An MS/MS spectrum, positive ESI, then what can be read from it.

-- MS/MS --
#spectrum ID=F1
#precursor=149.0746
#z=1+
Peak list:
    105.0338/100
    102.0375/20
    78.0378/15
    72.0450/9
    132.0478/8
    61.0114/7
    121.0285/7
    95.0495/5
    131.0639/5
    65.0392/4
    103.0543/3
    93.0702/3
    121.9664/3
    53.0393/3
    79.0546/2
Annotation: Best ion formula, uncertain: C5H13N2OS+. The call may need more than this one scan. Retention time: 2.0 min.

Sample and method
Organism or sample type: Golden Syrian hamster
Acquired on: Q Exactive Plus
Study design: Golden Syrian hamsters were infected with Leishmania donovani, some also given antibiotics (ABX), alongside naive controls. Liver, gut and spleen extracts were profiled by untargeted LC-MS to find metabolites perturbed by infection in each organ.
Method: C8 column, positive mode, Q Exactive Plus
Treatment: no antibiotics
Health: infected with Leishmania donovani
Material: gut
Study: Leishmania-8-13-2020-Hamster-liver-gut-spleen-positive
